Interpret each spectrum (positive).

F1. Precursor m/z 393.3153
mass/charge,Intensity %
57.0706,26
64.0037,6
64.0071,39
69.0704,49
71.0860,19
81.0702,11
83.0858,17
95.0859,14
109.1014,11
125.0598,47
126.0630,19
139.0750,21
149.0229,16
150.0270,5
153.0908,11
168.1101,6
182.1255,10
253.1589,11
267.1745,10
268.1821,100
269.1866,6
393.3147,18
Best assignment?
Fragments with one fitting formula: 125.0598 C7H9O2+, 109.1014 C8H13+, 95.0859 C7H11+, 83.0858 C6H11+, 81.0702 C6H9+, 71.0860 C5H11+, 69.0704 C5H9+. Retention 9.0 min.

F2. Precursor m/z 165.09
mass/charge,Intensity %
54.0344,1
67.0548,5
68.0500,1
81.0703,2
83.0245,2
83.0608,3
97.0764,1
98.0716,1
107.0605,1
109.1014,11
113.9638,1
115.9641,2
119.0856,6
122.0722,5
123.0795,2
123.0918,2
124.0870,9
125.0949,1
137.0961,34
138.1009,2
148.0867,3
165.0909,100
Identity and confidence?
Fragments with one fitting formula: 148.0867 C8H10N3+, 137.0961 C9H13O+, 124.0870 C6H10N3+, 123.0918 C7H11N2+, 119.0856 C9H11+, 109.1014 C8H13+, 81.0703 C6H9+, 67.0548 C5H7+. Retention 9.0 min.

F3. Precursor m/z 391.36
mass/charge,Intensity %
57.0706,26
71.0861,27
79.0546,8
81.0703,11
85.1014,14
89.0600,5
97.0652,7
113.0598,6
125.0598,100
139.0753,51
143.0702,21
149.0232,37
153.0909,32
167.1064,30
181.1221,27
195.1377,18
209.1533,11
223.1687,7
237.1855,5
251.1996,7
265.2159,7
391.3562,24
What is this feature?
Fragments with one fitting formula: 143.0702 C7H11O3+, 125.0598 C7H9O2+, 113.0598 C6H9O2+, 97.0652 C6H9O+, 85.1014 C6H13+, 81.0703 C6H9+, 79.0546 C6H7+, 71.0861 C5H11+. Retention 9.0 min.

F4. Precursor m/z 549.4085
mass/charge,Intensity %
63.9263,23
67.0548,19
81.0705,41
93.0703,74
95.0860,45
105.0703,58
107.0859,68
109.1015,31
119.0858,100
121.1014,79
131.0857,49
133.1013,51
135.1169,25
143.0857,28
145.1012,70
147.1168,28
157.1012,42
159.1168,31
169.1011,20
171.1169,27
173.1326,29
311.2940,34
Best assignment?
Fragments with one fitting formula: 173.1326 C13H17+, 171.1169 C13H15+, 169.1011 C13H13+, 159.1168 C12H15+, 157.1012 C12H13+, 147.1168 C11H15+, 145.1012 C11H13+, 143.0857 C11H11+, 135.1169 C10H15+, 133.1013 C10H13+, 131.0857 C10H11+, 119.0858 C9H11+, 109.1015 C8H13+, 107.0859 C8H11+, 105.0703 C8H9+, 95.0860 C7H11+, 93.0703 C7H9+, 81.0705 C6H9+, 67.0548 C5H7+. Retention 9.0 min.

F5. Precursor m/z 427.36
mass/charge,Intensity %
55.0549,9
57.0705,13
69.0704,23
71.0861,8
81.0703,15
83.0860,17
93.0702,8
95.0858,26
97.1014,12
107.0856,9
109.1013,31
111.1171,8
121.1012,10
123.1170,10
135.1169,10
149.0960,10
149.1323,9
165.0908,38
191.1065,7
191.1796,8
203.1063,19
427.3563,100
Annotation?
Fragments with one fitting formula: 149.1323 C11H17+, 149.0960 C10H13O+, 135.1169 C10H15+, 123.1170 C9H15+, 111.1171 C8H15+, 109.1013 C8H13+, 107.0856 C8H11+, 97.1014 C7H13+, 95.0858 C7H11+, 93.0702 C7H9+, 83.0860 C6H11+, 81.0703 C6H9+, 71.0861 C5H11+, 69.0704 C5H9+, 57.0705 C4H9+, 55.0549 C4H7+. Retention 9.0 min.

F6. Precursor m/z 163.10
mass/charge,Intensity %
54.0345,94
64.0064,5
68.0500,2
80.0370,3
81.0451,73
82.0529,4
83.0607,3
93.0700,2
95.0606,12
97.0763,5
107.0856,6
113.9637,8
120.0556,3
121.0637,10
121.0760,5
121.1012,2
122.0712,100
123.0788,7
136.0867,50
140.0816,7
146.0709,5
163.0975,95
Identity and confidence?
Fragments with one fitting formula: 107.0856 C8H11+, 95.0606 C5H7N2+, 81.0451 C4H5N2+, 54.0345 C3H4N+. Retention 9.0 min.

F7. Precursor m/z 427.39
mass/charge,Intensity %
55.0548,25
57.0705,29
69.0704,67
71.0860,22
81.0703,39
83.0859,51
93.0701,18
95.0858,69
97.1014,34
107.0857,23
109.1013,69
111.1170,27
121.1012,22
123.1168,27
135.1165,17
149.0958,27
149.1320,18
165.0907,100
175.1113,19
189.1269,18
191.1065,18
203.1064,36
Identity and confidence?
Fragments with one fitting formula: 135.1165 C10H15+, 123.1168 C9H15+, 111.1170 C8H15+, 109.1013 C8H13+, 107.0857 C8H11+, 97.1014 C7H13+, 95.0858 C7H11+, 93.0701 C7H9+, 83.0859 C6H11+, 81.0703 C6H9+, 71.0860 C5H11+, 69.0704 C5H9+, 57.0705 C4H9+, 55.0548 C4H7+. Retention 9.0 min.

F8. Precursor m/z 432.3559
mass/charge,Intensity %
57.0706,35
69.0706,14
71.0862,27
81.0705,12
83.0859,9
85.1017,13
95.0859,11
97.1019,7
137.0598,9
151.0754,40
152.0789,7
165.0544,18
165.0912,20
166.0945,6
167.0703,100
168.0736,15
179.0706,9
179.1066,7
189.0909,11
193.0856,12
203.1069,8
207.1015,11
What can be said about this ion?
Fragments with one fitting formula: 97.1019 C7H13+, 95.0859 C7H11+, 85.1017 C6H13+, 83.0859 C6H11+, 81.0705 C6H9+, 71.0862 C5H11+, 69.0706 C5H9+. Retention 9.0 min.

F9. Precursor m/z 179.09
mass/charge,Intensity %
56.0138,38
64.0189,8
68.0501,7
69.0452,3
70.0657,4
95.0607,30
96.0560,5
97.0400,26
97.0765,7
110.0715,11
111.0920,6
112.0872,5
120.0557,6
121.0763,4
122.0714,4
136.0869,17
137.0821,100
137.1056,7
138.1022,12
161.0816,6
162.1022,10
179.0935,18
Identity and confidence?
Fragments with one fitting formula: 137.0821 C6H9N4+, 112.0872 C5H10N3+, 111.0920 C6H11N2+, 110.0715 C5H8N3+, 97.0765 C5H9N2+, 97.0400 C4H5N2O+, 96.0560 C4H6N3+, 95.0607 C5H7N2+, 68.0501 C4H6N+. Retention 9.0 min.

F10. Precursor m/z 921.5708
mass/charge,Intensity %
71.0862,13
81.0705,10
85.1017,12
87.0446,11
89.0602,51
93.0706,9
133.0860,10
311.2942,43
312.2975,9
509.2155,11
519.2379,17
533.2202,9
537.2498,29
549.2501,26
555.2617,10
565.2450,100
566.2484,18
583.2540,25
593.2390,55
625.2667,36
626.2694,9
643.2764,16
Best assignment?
Fragments with one fitting formula: 133.0860 C6H13O3+, 93.0706 C7H9+, 89.0602 C4H9O2+, 87.0446 C4H7O2+, 85.1017 C6H13+, 81.0705 C6H9+, 71.0862 C5H11+. Often a marker: 89.0602 (polyethylene glycol unit); isomers are possible. Retention 9.0 min.

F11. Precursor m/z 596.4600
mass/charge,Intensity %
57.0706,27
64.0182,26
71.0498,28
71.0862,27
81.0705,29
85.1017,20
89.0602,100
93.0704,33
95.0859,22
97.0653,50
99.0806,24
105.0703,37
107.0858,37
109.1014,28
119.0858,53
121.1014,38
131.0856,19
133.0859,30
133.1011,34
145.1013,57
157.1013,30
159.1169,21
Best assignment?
Fragments with one fitting formula: 159.1169 C12H15+, 157.1013 C12H13+, 145.1013 C11H13+, 133.1011 C10H13+, 133.0859 C6H13O3+, 131.0856 C10H11+, 119.0858 C9H11+, 109.1014 C8H13+, 107.0858 C8H11+, 105.0703 C8H9+, 99.0806 C6H11O+, 97.0653 C6H9O+, 95.0859 C7H11+, 93.0704 C7H9+, 89.0602 C4H9O2+, 85.1017 C6H13+, 81.0705 C6H9+, 71.0862 C5H11+, 71.0498 C4H7O+, 64.0182 C4H2N+. Often a marker: 133.0859 (polyethylene glycol unit), 89.0602 (polyethylene glycol unit); isomers are possible. Retention 9.1 min.

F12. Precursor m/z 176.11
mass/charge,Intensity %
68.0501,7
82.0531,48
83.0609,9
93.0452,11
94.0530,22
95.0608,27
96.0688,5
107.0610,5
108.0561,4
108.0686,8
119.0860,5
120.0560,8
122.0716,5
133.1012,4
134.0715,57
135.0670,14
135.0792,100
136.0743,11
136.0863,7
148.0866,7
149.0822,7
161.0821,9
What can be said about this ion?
Unassigned. Retention 9.1 min.

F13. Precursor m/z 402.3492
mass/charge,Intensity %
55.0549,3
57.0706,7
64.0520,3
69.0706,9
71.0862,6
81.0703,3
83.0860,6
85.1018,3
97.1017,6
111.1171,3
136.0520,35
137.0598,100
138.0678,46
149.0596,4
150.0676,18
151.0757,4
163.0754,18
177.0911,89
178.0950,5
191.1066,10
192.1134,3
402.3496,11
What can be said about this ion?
Fragments with one fitting formula: 97.1017 C7H13+, 83.0860 C6H11+, 71.0862 C5H11+, 69.0706 C5H9+. Retention 9.1 min.

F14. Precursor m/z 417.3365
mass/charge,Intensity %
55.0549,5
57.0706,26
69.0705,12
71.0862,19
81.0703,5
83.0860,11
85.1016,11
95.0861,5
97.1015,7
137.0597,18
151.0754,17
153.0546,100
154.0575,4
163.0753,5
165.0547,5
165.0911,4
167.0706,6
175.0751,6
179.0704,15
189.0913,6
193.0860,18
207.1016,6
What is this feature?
Fragments with one fitting formula: 167.0706 C9H11O3+, 153.0546 C8H9O3+, 97.1015 C7H13+, 95.0861 C7H11+, 85.1016 C6H13+, 83.0860 C6H11+, 81.0703 C6H9+, 71.0862 C5H11+, 69.0705 C5H9+. Retention 9.1 min.

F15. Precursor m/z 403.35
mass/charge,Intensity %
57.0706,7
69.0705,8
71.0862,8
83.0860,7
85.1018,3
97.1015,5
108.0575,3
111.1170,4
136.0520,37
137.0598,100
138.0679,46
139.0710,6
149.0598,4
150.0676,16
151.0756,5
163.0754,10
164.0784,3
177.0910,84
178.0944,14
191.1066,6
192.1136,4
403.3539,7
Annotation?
Fragments with one fitting formula: 97.1015 C7H13+, 83.0860 C6H11+, 71.0862 C5H11+, 69.0705 C5H9+. Retention 9.1 min.

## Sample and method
Species: Euphorbiaceae
Instrument: Q-Exactive Plus
Preparation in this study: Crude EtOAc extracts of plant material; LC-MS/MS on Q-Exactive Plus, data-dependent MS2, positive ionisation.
Setting: New Caledonia
Material: plant crude extract
Extract: ethyl acetate
Method: Q-Exactive Plus, ddMS2, positive mode
Study: New Caledonian Euphorbiaceae part2
